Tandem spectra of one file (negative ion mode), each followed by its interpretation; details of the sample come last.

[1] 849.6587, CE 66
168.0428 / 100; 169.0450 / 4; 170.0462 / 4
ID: A weak lead: SM 42:1;O2, C47H95N2O6P, [M+Cl]-. RT = 13.9 min.
Assigned peaks: m/z 168.0428 C5H11ClNO3-

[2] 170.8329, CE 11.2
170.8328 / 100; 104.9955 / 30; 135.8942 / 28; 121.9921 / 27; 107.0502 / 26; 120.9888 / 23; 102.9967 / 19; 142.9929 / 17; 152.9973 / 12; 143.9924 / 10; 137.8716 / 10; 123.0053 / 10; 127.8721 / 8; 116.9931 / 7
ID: Likely inorganic or metal-containing ion. This scan alone may not settle the call. RT = 15.0 min

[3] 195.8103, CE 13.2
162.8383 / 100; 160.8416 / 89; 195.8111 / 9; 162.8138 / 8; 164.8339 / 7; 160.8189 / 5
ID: Likely inorganic or metal-containing ion. RT = 13.3 min

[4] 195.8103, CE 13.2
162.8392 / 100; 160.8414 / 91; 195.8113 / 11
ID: Likely inorganic or metal-containing ion. RT = 12.9 min

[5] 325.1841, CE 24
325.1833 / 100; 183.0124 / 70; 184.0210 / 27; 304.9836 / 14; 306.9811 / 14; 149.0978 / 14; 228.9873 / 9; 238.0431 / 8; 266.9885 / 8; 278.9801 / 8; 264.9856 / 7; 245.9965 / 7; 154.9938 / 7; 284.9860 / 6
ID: The ion is C18H29O3S-. This scan alone may not settle the call. RT = 14.7 min

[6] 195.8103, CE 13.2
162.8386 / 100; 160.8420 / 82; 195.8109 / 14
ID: Likely inorganic or metal-containing ion. RT = 15.5 min

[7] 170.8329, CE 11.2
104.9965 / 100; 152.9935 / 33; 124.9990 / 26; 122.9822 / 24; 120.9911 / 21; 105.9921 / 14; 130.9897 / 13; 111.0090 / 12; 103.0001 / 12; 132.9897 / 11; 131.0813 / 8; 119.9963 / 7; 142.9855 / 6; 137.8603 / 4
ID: Likely inorganic or metal-containing ion. This scan alone may not settle the call. RT = 15.4 min

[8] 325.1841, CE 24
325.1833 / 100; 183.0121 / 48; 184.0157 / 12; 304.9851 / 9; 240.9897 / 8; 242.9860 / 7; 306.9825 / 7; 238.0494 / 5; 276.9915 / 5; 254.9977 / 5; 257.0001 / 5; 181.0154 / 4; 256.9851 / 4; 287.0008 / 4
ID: Ion formula probably C18H29O3S-. This scan alone may not settle the call. RT = 15.8 min

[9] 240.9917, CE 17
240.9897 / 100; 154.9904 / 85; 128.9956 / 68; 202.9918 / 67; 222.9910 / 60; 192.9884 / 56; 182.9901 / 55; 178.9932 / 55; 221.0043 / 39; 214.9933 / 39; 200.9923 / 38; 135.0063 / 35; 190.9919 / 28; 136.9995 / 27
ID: Ion formula probably C8H2F5O3-. Much of the strong signal is not assigned to this ion. RT = 13.1 min

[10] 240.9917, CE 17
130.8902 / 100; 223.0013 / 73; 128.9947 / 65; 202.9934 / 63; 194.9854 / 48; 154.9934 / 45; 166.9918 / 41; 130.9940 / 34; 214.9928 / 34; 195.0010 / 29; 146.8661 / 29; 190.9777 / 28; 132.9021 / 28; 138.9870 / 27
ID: Precursor loses CH2O2 to 194.9854, C2H2O3 to 166.9918. Formula: undetermined. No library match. RT = 14.7 min

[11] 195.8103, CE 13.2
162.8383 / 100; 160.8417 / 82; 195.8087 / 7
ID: Likely inorganic or metal-containing ion. RT = 15.1 min

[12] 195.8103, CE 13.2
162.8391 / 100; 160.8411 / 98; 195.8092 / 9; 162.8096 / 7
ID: Likely inorganic or metal-containing ion. RT = 13.6 min

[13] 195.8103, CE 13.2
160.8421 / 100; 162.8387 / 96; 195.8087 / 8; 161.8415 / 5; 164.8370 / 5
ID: Likely inorganic or metal-containing ion. RT = 14.2 min

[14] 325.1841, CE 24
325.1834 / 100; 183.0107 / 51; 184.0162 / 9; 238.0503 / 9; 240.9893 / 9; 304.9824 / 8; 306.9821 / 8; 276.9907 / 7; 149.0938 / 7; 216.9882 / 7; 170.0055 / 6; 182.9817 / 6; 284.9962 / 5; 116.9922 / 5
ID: Ion formula probably C18H29O3S-. This scan alone may not settle the call. RT = 16.2 min

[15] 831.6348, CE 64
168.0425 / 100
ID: A weak lead: SM 44:6;O2, C49H89N2O6P, [M-H]-. The spectrum may be mixed. RT = 12.7 min.
Assigned peaks: m/z 168.0425 C4H11NO4P-

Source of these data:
Organism: Homo sapiens
Mass spectrometer: Agilent 6550 QTOF
Study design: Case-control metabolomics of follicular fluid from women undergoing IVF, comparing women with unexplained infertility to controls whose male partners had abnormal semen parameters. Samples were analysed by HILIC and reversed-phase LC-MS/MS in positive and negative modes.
Material: follicular fluid
Method: RPLC negative mode
Clinical group: unexplained infertility
Run details: sample source: Follicular fluid; fertility status: UI
Project: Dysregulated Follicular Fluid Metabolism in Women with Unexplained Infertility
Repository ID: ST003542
